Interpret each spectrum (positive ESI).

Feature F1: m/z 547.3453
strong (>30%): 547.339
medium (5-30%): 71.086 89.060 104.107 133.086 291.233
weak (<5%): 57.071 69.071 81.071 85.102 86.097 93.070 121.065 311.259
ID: Low-mass fragments fit 133.086 C6H13O3+, 121.065 C8H9O+, 104.107 C5H14NO+, 93.070 C7H9+, 89.060 C4H9O2+, 86.097 C5H12N+, 85.102 C6H13+, 81.071 C6H9+, 71.086 C5H11+, 69.071 C5H9+. Possible markers: 133.086 (polyethylene glycol unit), 104.107 (choline), 89.060 (polyethylene glycol unit). Retention time: 1129 s.

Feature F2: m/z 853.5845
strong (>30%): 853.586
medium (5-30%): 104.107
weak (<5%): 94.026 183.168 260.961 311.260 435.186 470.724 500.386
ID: Tentative composition C42H86NaO15+. This ion alone may not settle the call. Retention time: 1131 s.

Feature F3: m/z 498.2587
strong (>30%): 59.050 [C3H7O+] 104.107 [C5H14NO+] 120.966 164.008 [C2H8NNaO4P+] 184.073 335.258 [C21H35O3+] 357.240 [C21H34NaO3+] 455.217 [C21H37NaO7P+ loss of C2H5N]
medium (5-30%): 57.071 [C4H9+] 89.060 [C4H9O2+] 101.060 [C5H9O2+] 186.078 274.952 336.804
ID: Ion formula C23H42NNaO7P+; adduct and structure open. Class: Glycerophospholipids. Retention time: 1132 s.

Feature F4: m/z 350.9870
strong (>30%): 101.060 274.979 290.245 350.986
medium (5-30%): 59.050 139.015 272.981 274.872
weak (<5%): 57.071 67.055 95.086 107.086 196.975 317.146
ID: Tentative composition C9H18Cl3NaO4P+. The selected precursor is its M+2 isotope peak. Retention time: 1134 s.

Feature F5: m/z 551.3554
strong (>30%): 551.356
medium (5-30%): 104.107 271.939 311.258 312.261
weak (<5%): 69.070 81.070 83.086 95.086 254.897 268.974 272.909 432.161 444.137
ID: Ion formula C29H52NaO8+; adduct and structure open. This ion alone may not settle the call. Retention time: 1139 s.

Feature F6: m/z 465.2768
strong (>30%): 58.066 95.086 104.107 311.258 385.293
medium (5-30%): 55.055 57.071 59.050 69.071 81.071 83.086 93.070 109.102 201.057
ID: Low-mass fragments fit 109.102 C8H13+, 104.107 C5H14NO+, 95.086 C7H11+, 93.070 C7H9+, 83.086 C6H11+, 81.071 C6H9+, 69.071 C5H9+, 59.050 C3H7O+, 58.066 C3H8N+, 55.055 C4H7+. Possible markers: 104.107 (choline). Retention time: 1142 s.

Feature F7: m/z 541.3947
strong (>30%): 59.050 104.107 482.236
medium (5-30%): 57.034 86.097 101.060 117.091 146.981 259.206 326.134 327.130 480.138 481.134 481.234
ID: Tentatively PPG (9), CC(O)COC(C)COC(C)COC(C)COC(C)COC(C)COC(C)COC(C)COC(C)CO (C27H56O10, [M+H]+). Some main peaks are unassigned, so the spectrum may be mixed. Retention time: 1143 s.

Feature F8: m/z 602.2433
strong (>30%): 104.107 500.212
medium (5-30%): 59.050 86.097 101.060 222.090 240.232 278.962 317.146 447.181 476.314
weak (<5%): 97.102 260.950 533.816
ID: Low-mass fragments fit 104.107 C5H14NO+, 101.060 C5H9O2+, 86.097 C5H12N+, 59.050 C3H7O+. Possible markers: 104.107 (choline), 86.097 (leucine or isoleucine immonium). Retention time: 1148 s.

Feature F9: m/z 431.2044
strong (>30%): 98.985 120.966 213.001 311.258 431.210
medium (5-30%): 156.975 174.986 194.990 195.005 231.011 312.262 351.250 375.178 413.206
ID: Neutral losses: SO3 to 351.250. Retention time: 1149 s.

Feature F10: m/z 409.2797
strong (>30%): 101.060 [C5H9O2+]
medium (5-30%): 57.071 [C4H9+] 59.050 [C3H7O+] 69.071 [C5H9+] 81.071 [C6H9+] 89.060 [C4H9O2+] 95.086 [C7H11+] 97.102 [C7H13+] 109.102 [C8H13+] 121.102 [C9H13+] 155.011 311.258 [C19H35O3+ loss of CH6O5]
weak (<5%): 83.086
ID: Ion C20H41O8+, likely [M+H]+ of C20H40O8; structure open. Class: Carboxylic acids and derivatives. A better scan would help confirm this. Retention time: 1150 s.

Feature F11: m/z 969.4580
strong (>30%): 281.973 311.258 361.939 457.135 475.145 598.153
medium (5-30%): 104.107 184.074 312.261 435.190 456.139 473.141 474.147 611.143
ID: Low-mass fragments fit 104.107 C5H14NO+. Possible markers: 104.107 (choline). Retention time: 1151 s.

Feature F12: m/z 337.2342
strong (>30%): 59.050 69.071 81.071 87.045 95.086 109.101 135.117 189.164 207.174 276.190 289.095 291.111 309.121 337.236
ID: Low-mass fragments fit 135.117 C10H15+, 109.101 C8H13+, 95.086 C7H11+, 87.045 C4H7O2+, 81.071 C6H9+, 69.071 C5H9+, 59.050 C3H7O+. Retention time: 1152 s.

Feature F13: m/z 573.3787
strong (>30%): 59.050 [C3H7O+] 69.071 [C5H9+] 81.071 [C6H9+] 89.060 107.086 [C8H11+] 133.086 271.205 276.880 283.205 393.316 [C28H41O+] 454.142 463.267 573.378 [precursor]
medium (5-30%): 95.086 [C7H11+]
ID: Ion C34H53O7+, likely [M+H]+ of C34H52O7; structure open. Retention time: 1152 s.

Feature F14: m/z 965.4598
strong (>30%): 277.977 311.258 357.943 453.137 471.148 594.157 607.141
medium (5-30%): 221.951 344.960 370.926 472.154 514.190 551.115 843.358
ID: Unknown. Retention time: 1153 s.

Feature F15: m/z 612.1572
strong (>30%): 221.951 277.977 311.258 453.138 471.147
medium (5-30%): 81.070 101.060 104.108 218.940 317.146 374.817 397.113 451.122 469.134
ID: Low-mass fragments fit 104.108 C5H14NO+, 101.060 C5H9O2+, 81.070 C6H9+. Retention time: 1156 s.

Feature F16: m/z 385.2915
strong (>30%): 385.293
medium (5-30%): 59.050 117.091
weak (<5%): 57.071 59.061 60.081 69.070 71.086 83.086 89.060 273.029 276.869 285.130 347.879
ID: Low-mass fragments fit 117.091 C6H13O2+, 89.060 C4H9O2+, 83.086 C6H11+, 71.086 C5H11+, 69.070 C5H9+, 60.081 C3H10N+, 59.061 C2H7N2+. Retention time: 1159 s.

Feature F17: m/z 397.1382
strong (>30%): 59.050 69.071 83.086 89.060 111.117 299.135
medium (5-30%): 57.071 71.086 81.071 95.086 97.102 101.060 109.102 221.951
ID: Low-mass fragments fit 111.117 C8H15+, 109.102 C8H13+, 101.060 C5H9O2+, 97.102 C7H13+, 95.086 C7H11+, 89.060 C4H9O2+, 83.086 C6H11+, 81.071 C6H9+, 71.086 C5H11+, 69.071 C5H9+, 57.071 C4H9+. Possible markers: 89.060 (polyethylene glycol unit). Tentative formulas, best first: C13H25N4O8S+ 0.20. Retention time: 1166 s.

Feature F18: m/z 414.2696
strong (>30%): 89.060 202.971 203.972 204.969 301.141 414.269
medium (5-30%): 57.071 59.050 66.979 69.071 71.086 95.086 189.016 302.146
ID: Ion formula C24H38NaO4+; adduct and structure open. The selected precursor is its M+1 isotope peak. Retention time: 1168 s.

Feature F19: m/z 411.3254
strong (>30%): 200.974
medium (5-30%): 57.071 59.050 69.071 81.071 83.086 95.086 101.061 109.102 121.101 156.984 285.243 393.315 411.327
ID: Neutral losses: H2O to 393.315. Low-mass fragments fit 121.101 C9H13+, 109.102 C8H13+, 101.061 C5H9O2+, 95.086 C7H11+, 83.086 C6H11+, 81.071 C6H9+, 69.071 C5H9+. Retention time: 1168 s.

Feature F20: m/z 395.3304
strong (>30%): 59.050 [C3H7O+] 69.071 [C5H9+] 111.117 [C8H15+] 149.133 [C11H17+] 377.319 395.330 [precursor]
medium (5-30%): 83.086 [C6H11+] 87.045 95.086 [C7H11+] 107.086 [C8H11+] 109.102 [C8H13+] 121.101 [C9H13+] 147.117 [C11H15+] 261.083
ID: Tentative composition C28H43O+. Retention time: 1174 s.
Ranked candidates for C28H44O2 [M+H-H2O]+: 25-hydroxyvitamin D2, C=C1CCC(O)CC1=CC=C1CCCC2(C)C1CCC2C(C)C=CC(C)C(C)(C)O (18%) | C=C1CCC(O)CC1=CC=C1CCCC2(C)C(C(C)C=CCC(C)(C)O)CCC12C (8%) | something else (74%)

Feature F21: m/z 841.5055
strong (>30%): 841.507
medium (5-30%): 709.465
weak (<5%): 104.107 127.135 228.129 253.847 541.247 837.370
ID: Neutral losses: C5H8O4 to 709.465. Low-mass fragments fit 104.107 C5H14NO+. Possible markers: 104.107 (choline). Retention time: 1174 s.

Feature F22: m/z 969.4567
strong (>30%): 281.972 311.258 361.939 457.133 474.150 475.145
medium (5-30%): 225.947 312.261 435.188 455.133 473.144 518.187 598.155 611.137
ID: Not annotated. Retention time: 1176 s.

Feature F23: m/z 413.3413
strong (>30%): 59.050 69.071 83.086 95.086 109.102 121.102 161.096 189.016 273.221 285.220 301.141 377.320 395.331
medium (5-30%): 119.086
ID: Low-mass fragments fit 121.102 C9H13+, 119.086 C9H11+, 109.102 C8H13+, 95.086 C7H11+, 83.086 C6H11+, 69.071 C5H9+. Retention time: 1177 s.

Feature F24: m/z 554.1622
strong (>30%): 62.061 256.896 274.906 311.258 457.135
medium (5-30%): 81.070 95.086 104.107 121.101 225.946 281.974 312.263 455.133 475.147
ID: Low-mass fragments fit 121.101 C9H13+, 104.107 C5H14NO+, 95.086 C7H11+, 81.070 C6H9+, 62.061 C2H8NO+. Retention time: 1178 s.

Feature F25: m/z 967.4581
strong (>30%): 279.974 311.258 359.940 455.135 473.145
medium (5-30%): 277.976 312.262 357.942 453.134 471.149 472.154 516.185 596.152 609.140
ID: Unknown. Retention time: 1185 s.

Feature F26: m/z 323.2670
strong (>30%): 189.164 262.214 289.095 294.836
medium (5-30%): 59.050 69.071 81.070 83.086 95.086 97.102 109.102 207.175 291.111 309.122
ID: Low-mass fragments fit 109.102 C8H13+, 97.102 C7H13+, 95.086 C7H11+, 83.086 C6H11+, 81.070 C6H9+, 69.071 C5H9+. Retention time: 1185 s.

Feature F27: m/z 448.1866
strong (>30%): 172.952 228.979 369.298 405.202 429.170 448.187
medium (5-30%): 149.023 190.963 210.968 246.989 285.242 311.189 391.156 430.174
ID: Not annotated. Retention time: 1189 s.

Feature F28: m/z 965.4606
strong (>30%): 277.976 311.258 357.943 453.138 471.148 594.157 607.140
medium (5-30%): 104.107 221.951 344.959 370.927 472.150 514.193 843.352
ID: Low-mass fragments fit 104.107 C5H14NO+. Retention time: 1190 s.

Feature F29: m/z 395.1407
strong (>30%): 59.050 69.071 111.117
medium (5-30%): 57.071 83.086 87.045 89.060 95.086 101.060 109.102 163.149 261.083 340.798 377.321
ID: Low-mass fragments fit 163.149 C12H19+, 111.117 C8H15+, 109.102 C8H13+, 101.060 C5H9O2+, 95.086 C7H11+, 89.060 C4H9O2+, 87.045 C4H7O2+, 83.086 C6H11+, 69.071 C5H9+. Retention time: 1204 s.

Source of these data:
Organism: Bathymodiolus azoricus
Mass spectrometer: Q Exactive
Study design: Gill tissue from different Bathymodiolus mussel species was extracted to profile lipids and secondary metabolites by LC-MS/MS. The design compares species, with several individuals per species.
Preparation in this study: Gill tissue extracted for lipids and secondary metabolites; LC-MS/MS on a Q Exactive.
Sample metadata: material: gill tissue
Project: Bathymodiolus comp
Keywords: metabolomics
Repository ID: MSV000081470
